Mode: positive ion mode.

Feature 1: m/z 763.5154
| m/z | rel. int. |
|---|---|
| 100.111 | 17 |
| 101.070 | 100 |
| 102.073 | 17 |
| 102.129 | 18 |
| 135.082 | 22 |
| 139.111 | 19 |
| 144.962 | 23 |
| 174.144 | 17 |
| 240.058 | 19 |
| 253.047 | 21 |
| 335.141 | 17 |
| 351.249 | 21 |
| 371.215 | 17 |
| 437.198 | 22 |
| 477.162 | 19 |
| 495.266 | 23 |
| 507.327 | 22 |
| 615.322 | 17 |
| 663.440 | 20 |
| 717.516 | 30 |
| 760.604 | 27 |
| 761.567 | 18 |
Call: Mass differences fit CH2O2 to 717.516. By mass alone: 102.129 C6H16N+, 101.070 C4H9N2O+, 100.111 C6H14N+. RT = 10.6 min

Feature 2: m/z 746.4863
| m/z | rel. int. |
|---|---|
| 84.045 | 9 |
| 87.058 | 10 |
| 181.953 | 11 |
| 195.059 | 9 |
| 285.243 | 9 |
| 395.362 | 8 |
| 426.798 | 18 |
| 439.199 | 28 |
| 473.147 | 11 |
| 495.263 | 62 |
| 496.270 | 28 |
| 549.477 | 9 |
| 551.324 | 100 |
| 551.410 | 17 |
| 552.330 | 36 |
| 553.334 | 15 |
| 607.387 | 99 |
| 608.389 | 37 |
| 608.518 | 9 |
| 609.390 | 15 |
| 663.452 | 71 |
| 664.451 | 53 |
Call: By mass alone: 84.045 C4H6NO+. Ranked ion formulas (unconfirmed): C39H74NO8P2+ (score 0.14, explains 90%). RT = 10.1 min

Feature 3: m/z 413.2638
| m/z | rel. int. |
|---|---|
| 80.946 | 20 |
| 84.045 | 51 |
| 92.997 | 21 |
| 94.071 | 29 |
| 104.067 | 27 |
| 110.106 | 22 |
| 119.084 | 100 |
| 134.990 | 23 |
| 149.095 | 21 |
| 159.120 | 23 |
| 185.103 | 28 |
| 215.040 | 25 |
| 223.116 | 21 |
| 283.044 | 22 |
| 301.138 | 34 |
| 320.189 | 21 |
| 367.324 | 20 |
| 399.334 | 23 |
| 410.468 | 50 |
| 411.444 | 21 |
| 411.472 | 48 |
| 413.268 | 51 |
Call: Best ion formula, uncertain: C24H38NaO4+. The call may need more than this one scan. Much of the strong signal is not assigned to this ion. RT = 10.2 min

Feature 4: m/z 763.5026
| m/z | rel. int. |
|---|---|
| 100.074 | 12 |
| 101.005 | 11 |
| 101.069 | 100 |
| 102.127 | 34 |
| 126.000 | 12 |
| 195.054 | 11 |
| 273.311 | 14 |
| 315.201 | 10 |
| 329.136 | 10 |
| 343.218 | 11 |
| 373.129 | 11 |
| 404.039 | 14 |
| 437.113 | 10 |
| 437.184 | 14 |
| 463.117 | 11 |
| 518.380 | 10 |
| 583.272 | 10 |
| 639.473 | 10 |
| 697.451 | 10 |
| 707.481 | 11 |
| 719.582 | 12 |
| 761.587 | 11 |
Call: By mass alone: 102.127 C6H16N+, 101.069 C4H9N2O+. RT = 11.2 min

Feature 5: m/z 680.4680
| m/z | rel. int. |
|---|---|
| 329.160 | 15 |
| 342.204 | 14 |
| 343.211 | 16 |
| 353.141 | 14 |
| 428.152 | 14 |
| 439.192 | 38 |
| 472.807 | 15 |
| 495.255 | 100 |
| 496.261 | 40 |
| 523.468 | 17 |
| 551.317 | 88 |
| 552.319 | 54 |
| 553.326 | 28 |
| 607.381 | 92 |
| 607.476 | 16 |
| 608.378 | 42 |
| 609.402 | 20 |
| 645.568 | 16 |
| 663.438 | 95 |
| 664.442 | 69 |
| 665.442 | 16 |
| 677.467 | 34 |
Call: Mass differences fit NH3 to 663.438. Ranked ion formulas (unconfirmed): C45H62NO4+ (score 0.26, explains 85%). RT = 11.6 min

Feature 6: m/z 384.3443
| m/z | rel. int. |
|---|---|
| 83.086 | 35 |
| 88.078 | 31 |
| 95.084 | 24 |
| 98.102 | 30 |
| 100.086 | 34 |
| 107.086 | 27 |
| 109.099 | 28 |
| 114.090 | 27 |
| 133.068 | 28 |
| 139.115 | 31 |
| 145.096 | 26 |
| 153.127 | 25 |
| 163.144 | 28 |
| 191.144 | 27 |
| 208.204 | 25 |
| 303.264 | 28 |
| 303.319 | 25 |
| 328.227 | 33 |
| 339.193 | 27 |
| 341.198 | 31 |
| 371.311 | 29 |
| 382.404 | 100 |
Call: By mass alone: 145.096 C6H13N2O2+, 88.078 C4H10NO+, 83.086 C6H11+. RT = 10.4 min

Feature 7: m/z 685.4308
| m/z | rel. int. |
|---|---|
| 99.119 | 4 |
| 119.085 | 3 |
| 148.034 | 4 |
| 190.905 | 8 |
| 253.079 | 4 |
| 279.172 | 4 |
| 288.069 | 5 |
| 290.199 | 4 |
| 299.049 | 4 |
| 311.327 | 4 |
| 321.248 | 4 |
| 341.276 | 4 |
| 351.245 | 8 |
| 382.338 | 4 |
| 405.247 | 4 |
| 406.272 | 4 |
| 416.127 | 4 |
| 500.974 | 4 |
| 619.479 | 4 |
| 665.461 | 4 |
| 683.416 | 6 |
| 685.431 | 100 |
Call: The ion is C42H63NaO4P+. Another ion of the same compound would help confirm this. RT = 9.9 min

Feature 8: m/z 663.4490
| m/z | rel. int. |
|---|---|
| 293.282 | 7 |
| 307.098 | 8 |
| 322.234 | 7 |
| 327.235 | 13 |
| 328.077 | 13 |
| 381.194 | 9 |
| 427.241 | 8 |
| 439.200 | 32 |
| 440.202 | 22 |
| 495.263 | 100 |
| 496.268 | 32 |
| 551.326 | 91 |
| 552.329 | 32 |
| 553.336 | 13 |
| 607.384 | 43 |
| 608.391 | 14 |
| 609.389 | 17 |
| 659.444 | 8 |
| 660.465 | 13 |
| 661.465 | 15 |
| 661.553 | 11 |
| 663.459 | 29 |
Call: Likely Tris(2,4-di-tert-butylphenyl)phosphate, CC(C)(C)c1ccc(OP(=O)(Oc2ccc(C(C)(C)C)cc2C(C)(C)C)Oc2ccc(C(C)(C)C)cc2C(C)(C)C)c(C(C)(C)C)c1 (C42H63O4P, [M+H]+). This scan alone may not settle the call. RT = 9.9 min.
Fragment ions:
663.459: C42H64O4P+ (precursor)
607.384: C38H56O4P+ loss of C4H8
551.326: C34H48O4P+
495.263: C30H40O4P+
439.200: C26H32O4P+
427.241: C26H36O3P+
293.282: C20H37O+
Chance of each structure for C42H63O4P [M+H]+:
Tris(2,4-di-tert-butylphenyl)phosphate, CC(C)(C)c1ccc(OP(=O)(Oc2ccc(C(C)(C)C)cc2C(C)(C)C)Oc2ccc(C(C)(C)C)cc2C(C)(C)C)c(C(C)(C)C)c1, p=78%
none of these, p=22%

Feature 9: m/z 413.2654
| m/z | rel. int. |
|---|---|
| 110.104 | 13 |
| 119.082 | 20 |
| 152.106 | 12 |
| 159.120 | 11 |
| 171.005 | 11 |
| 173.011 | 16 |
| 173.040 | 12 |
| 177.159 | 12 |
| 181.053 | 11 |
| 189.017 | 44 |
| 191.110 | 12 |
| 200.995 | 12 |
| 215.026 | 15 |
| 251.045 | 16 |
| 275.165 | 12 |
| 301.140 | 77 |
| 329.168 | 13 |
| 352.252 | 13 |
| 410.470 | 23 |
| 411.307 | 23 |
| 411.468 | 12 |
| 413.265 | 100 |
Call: Best ion formula, uncertain: C24H38NaO4+. RT = 8.7 min

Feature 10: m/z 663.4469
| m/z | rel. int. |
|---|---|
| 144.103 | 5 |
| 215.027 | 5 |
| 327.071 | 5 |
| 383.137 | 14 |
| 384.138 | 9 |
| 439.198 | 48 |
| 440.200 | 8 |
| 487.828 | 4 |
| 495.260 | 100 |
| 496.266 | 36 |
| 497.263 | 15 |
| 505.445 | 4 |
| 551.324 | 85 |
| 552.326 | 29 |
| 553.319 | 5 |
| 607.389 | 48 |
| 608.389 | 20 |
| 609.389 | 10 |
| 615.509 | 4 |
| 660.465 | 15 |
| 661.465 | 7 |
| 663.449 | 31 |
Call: Best ion formula, uncertain: C42H64O4P+. This scan alone may not settle the call. Much of the strong signal is not assigned to this ion. RT = 10.6 min

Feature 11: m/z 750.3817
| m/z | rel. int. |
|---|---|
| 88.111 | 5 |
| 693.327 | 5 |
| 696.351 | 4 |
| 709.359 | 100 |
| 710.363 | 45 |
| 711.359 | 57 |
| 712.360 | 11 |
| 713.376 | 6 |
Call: Ranked ion formulas (unconfirmed): C49H52NO6+ (score 0.16, explains 78%). RT = 12.5 min

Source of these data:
Mass spectrometer: maXis
Run details: run type: blank
Title: Cave Bacteria Metabolic Profiling
